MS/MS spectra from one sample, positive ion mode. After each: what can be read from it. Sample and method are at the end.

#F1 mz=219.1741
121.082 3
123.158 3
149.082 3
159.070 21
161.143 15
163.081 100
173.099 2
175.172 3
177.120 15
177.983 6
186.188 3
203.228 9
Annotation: Best ion formula, uncertain: C15H23O+. A better scan would help confirm this. Some main peaks are unassigned, so the spectrum may be mixed. Elutes at 12.7 min.

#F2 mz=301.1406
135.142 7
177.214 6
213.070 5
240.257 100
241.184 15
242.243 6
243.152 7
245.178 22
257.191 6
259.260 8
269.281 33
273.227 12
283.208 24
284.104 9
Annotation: Best ion formula, uncertain: C16H22NaO4+. A better scan would help confirm this. Elutes at 12.7 min.

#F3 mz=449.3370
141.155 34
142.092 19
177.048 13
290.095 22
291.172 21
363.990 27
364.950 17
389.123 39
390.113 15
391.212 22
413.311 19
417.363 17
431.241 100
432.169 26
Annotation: Best ion formula, uncertain: C26H45N2O4+. A better scan would help confirm this. Some main peaks are unassigned, so the spectrum may be mixed. Elutes at 12.8 min.

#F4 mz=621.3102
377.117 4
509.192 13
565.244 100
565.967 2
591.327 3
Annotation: Composition C33H51O7P2+; not identified further. A better scan would help confirm this. Elutes at 13.0 min.

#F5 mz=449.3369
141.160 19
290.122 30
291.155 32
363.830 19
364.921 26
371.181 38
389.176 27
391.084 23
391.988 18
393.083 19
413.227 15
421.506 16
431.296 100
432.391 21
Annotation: Best ion formula, uncertain: C26H45N2O4+. A better scan would help confirm this. Some main peaks are unassigned, so the spectrum may be mixed. Elutes at 13.4 min.

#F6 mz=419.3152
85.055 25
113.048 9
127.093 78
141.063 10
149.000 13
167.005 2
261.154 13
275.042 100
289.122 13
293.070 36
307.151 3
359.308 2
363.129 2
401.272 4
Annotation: Best ion formula, uncertain: C26H43O4+. A better scan would help confirm this. Some main peaks are unassigned, so the spectrum may be mixed. Elutes at 13.5 min.

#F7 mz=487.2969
319.110 19 C17H20O4P+
375.172 100 C21H28O4P+
431.235 15 C25H36O4P+ (loss of C4H8)
Annotation: [M+H]+ of C29H43O4P; best candidate, uncertain: CC(C)(C)c1cc2c(c(C(C)(C)C)c1)OP(=O)(O)Oc1c(cc(C(C)(C)C)cc1C(C)(C)C)C2. Class: Organic phosphoric acids and derivatives. Confidence 0.54. Elutes at 13.6 min.
Ranked candidates for C29H43O4P [M+H]+: 54% CC(C)(C)c1cc2c(c(C(C)(C)C)c1)OP(=O)(O)Oc1c(cc(C(C)(C)C)cc1C(C)(C)C)C2 | 4% CC(C)(C)c1ccc2c(C(C)(C)C)c1Cc1c(C(C)(C)C)ccc(c1C(C)(C)C)OP(=O)(O)O2 | 4% COP1(=O)Oc2c(cc(C(C)(C)C)cc2C(C)(C)C)-c2cc(C(C)(C)C)cc(C(C)(C)C)c2O1 | 4% CC(C)(C)c1cc2c(c(C(C)(C)C)c1)Cc1c(cc(C(C)(C)C)cc1C(C)(C)C)OP(=O)(O)O2 | 34% other

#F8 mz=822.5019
164.007 5 C4H3N3NaO3+
219.175 11 C15H23O+
282.147 3 C16H21NNaO2+
325.153 5 C17H22N2NaO3+
368.159 21 C18H23N3NaO4+
370.174 2 C18H25N3NaO4+
382.175 4 C19H25N3NaO4+
386.169 13 C18H25N3NaO5+
586.326 32 C33H45N3NaO5+
601.349 5
604.337 13
765.434 3
766.441 7 C44H61N3NaO7+ (loss of C4H8)
822.504 100 C48H69N3NaO7+ (precursor)
Annotation: C48H69N3NaO7+; most likely C48H69N3O7 as [M+Na]+. No structure assigned. Confidence 0.89. Elutes at 13.7 min.
Ranked candidates for C48H69N3O7 [M+Na]+: 7% CC(C)(C)c1cc(Cn2c(=O)n(Cc3cc(C(C)(C)C)c(O)c(C(C)(C)C)c3)c(=O)n(Cc3cc(C(C)(C)C)c(O)c(C(C)(C)CO)c3)c2=O)cc(C(C)(C)C)c1O (in silico) | 4% CC(C)(C)c1cc(Cn2c(=O)n(Cc3cc(C(C)(C)C)c(O)c(C(C)(C)C)c3)c(=O)n(C(O)c3cc(C(C)(C)C)c(O)c(C(C)(C)C)c3)c2=O)cc(C(C)(C)C)c1O (in silico) | 4% CC(C)(C)c1cc(Cn2c(=O)n(Cc3cc(C(C)(C)C)c(O)c(C(C)(C)C)c3)c(=O)n(Cc3cc(C(C)(C)C)c(O)c(C(C)(C)C)c3O)c2=O)cc(C(C)(C)C)c1O (in silico) | 85% other

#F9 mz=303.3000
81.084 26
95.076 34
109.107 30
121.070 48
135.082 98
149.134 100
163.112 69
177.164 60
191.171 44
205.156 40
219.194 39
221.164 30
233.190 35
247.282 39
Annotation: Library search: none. Formula: undetermined. Elutes at 13.9 min.

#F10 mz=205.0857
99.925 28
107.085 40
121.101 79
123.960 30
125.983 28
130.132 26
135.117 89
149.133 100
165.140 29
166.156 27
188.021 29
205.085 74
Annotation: Composition C12H13O3+; not identified further. A better scan would help confirm this. Elutes at 14.0 min.

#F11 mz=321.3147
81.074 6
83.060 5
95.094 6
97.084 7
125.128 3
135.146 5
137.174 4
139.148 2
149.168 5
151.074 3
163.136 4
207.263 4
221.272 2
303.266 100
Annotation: Composition C22H41O+; not identified further. A better scan would help confirm this. Some main peaks are unassigned, so the spectrum may be mixed. Elutes at 14.0 min.

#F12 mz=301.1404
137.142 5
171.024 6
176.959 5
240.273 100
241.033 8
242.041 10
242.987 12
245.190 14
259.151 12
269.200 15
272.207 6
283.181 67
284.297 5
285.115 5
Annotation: Composition C16H22NaO4+; not identified further. Another ion of the same compound would help confirm this. Elutes at 14.0 min.

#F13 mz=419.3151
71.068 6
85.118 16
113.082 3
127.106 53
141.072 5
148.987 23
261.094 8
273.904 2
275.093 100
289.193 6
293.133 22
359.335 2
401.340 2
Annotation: Best ion formula, uncertain: C26H43O4+. A better scan would help confirm this. Some main peaks are unassigned, so the spectrum may be mixed. Elutes at 14.0 min.

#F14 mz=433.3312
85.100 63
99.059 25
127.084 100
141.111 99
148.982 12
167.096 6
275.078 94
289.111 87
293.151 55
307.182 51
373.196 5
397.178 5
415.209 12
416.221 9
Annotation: Best ion formula, uncertain: C27H45O4+. A better scan would help confirm this. Some main peaks are unassigned, so the spectrum may be mixed. Elutes at 14.1 min.

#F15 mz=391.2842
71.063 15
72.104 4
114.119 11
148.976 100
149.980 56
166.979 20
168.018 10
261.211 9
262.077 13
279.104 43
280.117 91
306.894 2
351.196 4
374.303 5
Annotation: Best ion formula, uncertain: C24H39O4+. A better scan would help confirm this. Some main peaks are unassigned, so the spectrum may be mixed. Elutes at 14.1 min.

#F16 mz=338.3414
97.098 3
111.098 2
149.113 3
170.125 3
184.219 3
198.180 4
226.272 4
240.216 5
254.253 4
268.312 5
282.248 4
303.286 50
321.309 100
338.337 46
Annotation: Composition C22H44NO+; not identified further. A better scan would help confirm this. Some main peaks are unassigned, so the spectrum may be mixed. Elutes at 14.3 min.

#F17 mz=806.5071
152.007 8 C3H3N3NaO3+
219.175 6 C15H23O+
241.157 6 C15H22NaO+
370.174 29 C18H25N3NaO4+
371.178 3
588.342 19
589.346 4
806.510 100 C48H69N3NaO6+ (precursor)
Annotation: [M+Na]+ of C48H69N3O6; a weak lead is CC(C)Cc1cc(Cn2c(=O)n(Cc3cc(CC(C)C)c(O)c(C(C)(C)C)c3)c(=O)n(Cc3cc(CC(C)C)c(O)c(C(C)(C)C)c3)c2=O)cc(C(C)(C)C)c1O or something close to it. Class: Benzene and substituted derivatives. Confidence 0.51. Elutes at 14.4 min.
Ranked candidates for C48H69N3O6 [M+Na]+: 30% Irganox 3114, CC(C)(C)c1cc(Cn2c(=O)n(Cc3cc(C(C)(C)C)c(O)c(C(C)(C)C)c3)c(=O)n(Cc3cc(C(C)(C)C)c(O)c(C(C)(C)C)c3)c2=O)cc(C(C)(C)C)c1O | 3% CC(C)Cc1cc(Cn2c(=O)n(Cc3cc(CC(C)C)c(O)c(C(C)(C)C)c3)c(=O)n(Cc3cc(CC(C)C)c(O)c(C(C)(C)C)c3)c2=O)cc(C(C)(C)C)c1O | 67% other

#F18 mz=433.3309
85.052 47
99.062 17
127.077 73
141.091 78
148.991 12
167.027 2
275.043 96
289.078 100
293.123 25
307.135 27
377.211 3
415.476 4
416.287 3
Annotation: Best ion formula, uncertain: C27H45O4+. A better scan would help confirm this. Some main peaks are unassigned, so the spectrum may be mixed. Elutes at 14.5 min.

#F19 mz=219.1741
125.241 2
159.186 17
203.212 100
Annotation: Best ion formula, uncertain: C15H23O+. A better scan would help confirm this. Some main peaks are unassigned, so the spectrum may be mixed. Elutes at 14.6 min.

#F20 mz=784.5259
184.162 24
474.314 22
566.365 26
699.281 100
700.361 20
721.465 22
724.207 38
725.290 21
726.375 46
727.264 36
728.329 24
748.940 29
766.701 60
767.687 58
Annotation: Best ion formula, uncertain: C48H70N3O6+. Another ion of the same compound would help confirm this. Some main peaks are unassigned, so the spectrum may be mixed. Elutes at 14.7 min.

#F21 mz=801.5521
203.145 7
219.117 100 C17H15+
560.090 3
727.698 2
728.548 8
782.888 3
783.811 15
784.511 38
Annotation: C48H73N4O6+; most likely C48H69N3O6 as [M+NH4]+. No structure assigned. Another ion of the same compound would help confirm this. Confidence 0.72. Elutes at 14.7 min.

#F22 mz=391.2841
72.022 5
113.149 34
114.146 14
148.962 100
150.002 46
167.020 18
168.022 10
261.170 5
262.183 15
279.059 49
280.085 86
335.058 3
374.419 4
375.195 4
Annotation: Best ion formula, uncertain: C24H39O4+. A better scan would help confirm this. Some main peaks are unassigned, so the spectrum may be mixed. Elutes at 14.9 min.

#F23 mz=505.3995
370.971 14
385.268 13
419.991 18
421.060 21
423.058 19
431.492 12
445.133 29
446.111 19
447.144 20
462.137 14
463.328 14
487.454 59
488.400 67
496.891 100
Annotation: Best ion formula, uncertain: C30H53N2O4+. A better scan would help confirm this. Some main peaks are unassigned, so the spectrum may be mixed. Elutes at 15.0 min.

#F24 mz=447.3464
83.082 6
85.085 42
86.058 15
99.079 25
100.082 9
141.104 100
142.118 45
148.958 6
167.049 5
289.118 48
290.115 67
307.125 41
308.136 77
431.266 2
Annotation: Best ion formula, uncertain: C28H47O4+. A better scan would help confirm this. Some main peaks are unassigned, so the spectrum may be mixed. Elutes at 15.0 min.

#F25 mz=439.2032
327.078 61 C18H16O4P+
383.141 100 C22H24O4P+ (loss of C4H8)
439.204 58 C26H32O4P+ (precursor)
Annotation: C26H32O4P+; most likely C26H31O4P as [M+H]+. No structure assigned. Confidence 0.78. Elutes at 15.2 min.
Ranked candidates for C26H31O4P [M+H]+: 30% bis(4-tert-butylphenyl) phenyl phosphate, CC(C)(C)c1ccc(OP(=O)(Oc2ccccc2)Oc2ccc(C(C)(C)C)cc2)cc1 | 12% bis(2-tert-butylphenyl) phenyl phosphate, CC(C)(C)c1ccccc1OP(=O)(Oc1ccccc1)Oc1ccccc1C(C)(C)C | 3% (2,4-ditert-butylphenyl) diphenyl phosphate, CC(C)(C)c1ccc(OP(=O)(Oc2ccccc2)Oc2ccccc2)c(C(C)(C)C)c1 | 55% other

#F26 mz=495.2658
327.078 16 C18H16O4P+
383.141 65 C22H24O4P+
439.203 100 C26H32O4P+ (loss of C4H8)
495.264 3 C30H40O4P+ (precursor)
Annotation: [M+H]+ of C30H39O4P; best candidate, uncertain: tris(4-tert-butylphenyl) phosphate, CC(C)(C)c1ccc(OP(=O)(Oc2ccc(C(C)(C)C)cc2)Oc2ccc(C(C)(C)C)cc2)cc1. Class: Organic phosphoric acids and derivatives. Confidence 0.53. Elutes at 15.2 min.
Ranked candidates for C30H39O4P [M+H]+: 53% tris(4-tert-butylphenyl) phosphate, CC(C)(C)c1ccc(OP(=O)(Oc2ccc(C(C)(C)C)cc2)Oc2ccc(C(C)(C)C)cc2)cc1 | 9% Tris(tert-butylphenyl) phosphate, CC(C)(C)c1ccccc1OP(=O)(Oc1ccccc1C(C)(C)C)Oc1ccccc1C(C)(C)C | 6% tris[4-(2-methylpropyl)phenyl] phosphate, CC(C)Cc1ccc(OP(=O)(Oc2ccc(CC(C)C)cc2)Oc2ccc(CC(C)C)cc2)cc1 | 32% other

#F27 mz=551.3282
327.078 3
383.141 29 C22H24O4P+
439.204 100 C26H32O4P+
495.266 16 C30H40O4P+ (loss of C4H8)
Annotation: [M+H]+ of C34H47O4P; best candidate, uncertain: bis(2,4-ditert-butylphenyl) phenyl phosphate, CC(C)(C)c1ccc(OP(=O)(Oc2ccccc2)Oc2ccc(C(C)(C)C)cc2C(C)(C)C)c(C(C)(C)C)c1. Class: Organic phosphoric acids and derivatives. Confidence 0.55. Elutes at 15.3 min.
Ranked candidates for C34H47O4P [M+H]+: 55% bis(2,4-ditert-butylphenyl) phenyl phosphate, CC(C)(C)c1ccc(OP(=O)(Oc2ccccc2)Oc2ccc(C(C)(C)C)cc2C(C)(C)C)c(C(C)(C)C)c1 | 45% other

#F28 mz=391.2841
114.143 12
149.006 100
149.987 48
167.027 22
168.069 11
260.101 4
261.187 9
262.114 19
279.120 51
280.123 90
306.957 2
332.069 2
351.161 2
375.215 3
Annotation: Best ion formula, uncertain: C24H39O4+. A better scan would help confirm this. Some main peaks are unassigned, so the spectrum may be mixed. Elutes at 15.4 min.

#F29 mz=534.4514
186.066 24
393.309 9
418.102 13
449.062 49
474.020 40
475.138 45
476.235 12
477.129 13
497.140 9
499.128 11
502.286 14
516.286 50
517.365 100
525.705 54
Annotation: Best ion formula, uncertain: C33H60NO4+. A better scan would help confirm this. Some main peaks are unassigned, so the spectrum may be mixed. Elutes at 15.4 min.

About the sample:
MS platform: LTQ Velos ETD
Run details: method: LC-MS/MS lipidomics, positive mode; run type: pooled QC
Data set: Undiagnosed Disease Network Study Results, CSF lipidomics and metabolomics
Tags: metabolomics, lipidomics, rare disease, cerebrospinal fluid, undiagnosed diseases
